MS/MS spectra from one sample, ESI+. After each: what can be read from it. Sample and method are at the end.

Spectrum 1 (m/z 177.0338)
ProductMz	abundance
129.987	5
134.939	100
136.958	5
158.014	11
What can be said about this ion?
Likely inorganic or metal-containing ion. A better scan would help confirm this. Eluted at 2.2 min. Collision energy 35.

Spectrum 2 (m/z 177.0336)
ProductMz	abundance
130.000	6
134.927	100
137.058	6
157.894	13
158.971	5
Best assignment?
Likely inorganic or metal-containing ion. A better scan would help confirm this. Eluted at 2.1 min. Collision energy 35.

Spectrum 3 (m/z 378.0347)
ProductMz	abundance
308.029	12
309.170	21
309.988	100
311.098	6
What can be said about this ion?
Likely inorganic or metal-containing ion. A better scan would help confirm this. Eluted at 2.2 min. Collision energy 35.

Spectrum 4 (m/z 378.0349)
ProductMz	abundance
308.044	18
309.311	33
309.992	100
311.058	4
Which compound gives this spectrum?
Likely inorganic or metal-containing ion. A better scan would help confirm this. Eluted at 2.2 min. Collision energy 35.

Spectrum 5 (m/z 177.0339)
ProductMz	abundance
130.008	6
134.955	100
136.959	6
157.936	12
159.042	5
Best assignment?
Likely inorganic or metal-containing ion. A better scan would help confirm this. Eluted at 2.2 min. Collision energy 35.

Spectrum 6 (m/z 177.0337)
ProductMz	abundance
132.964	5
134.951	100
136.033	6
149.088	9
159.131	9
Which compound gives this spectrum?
Likely inorganic or metal-containing ion. A better scan would help confirm this. Eluted at 2.2 min. Collision energy 35.

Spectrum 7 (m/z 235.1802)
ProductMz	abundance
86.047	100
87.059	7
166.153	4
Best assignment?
Ion formula probably C14H23N2O+. Eluted at 2.3 min. Collision energy 35.

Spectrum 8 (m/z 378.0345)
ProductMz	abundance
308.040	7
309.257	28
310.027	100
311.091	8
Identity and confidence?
Likely inorganic or metal-containing ion. A better scan would help confirm this. Eluted at 2.3 min. Collision energy 35.

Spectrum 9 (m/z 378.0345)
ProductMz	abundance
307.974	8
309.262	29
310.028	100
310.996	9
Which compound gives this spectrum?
Likely inorganic or metal-containing ion. A better scan would help confirm this. Eluted at 2.1 min. Collision energy 35.

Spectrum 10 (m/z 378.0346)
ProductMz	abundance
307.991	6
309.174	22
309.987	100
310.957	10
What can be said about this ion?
Likely inorganic or metal-containing ion. A better scan would help confirm this. Eluted at 2.3 min. Collision energy 35.

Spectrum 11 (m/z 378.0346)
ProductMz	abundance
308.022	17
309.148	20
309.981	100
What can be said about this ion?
Likely inorganic or metal-containing ion. A better scan would help confirm this. Eluted at 2.2 min. Collision energy 35.

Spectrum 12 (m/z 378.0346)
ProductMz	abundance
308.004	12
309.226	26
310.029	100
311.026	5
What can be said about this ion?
Likely inorganic or metal-containing ion. A better scan would help confirm this. Eluted at 2.1 min. Collision energy 35.

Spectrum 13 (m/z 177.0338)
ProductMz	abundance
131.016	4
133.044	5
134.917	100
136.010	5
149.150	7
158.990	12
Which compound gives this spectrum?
Likely inorganic or metal-containing ion. A better scan would help confirm this. Eluted at 2.1 min. Collision energy 35.

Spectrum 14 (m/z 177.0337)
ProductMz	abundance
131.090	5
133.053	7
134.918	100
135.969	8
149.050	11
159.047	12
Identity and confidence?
Likely inorganic or metal-containing ion. A better scan would help confirm this. Eluted at 2.1 min. Collision energy 35.

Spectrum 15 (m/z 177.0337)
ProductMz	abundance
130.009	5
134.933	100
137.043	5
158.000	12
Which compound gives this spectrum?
Likely inorganic or metal-containing ion. A better scan would help confirm this. Eluted at 2.3 min. Collision energy 35.

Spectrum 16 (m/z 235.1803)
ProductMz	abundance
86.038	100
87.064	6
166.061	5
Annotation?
Ion formula probably C14H23N2O+. Much of the strong signal is not assigned to this ion. Eluted at 2.1 min. Collision energy 35.

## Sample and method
Listed for the study as a whole: Jatropha curcas, blank sample
MS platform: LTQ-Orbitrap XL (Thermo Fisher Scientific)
Run details: isolate: KDRI2022_SE15_JC0002; organism: Jatropha curcas; dev stage: stage 2; tissue: fruit
Data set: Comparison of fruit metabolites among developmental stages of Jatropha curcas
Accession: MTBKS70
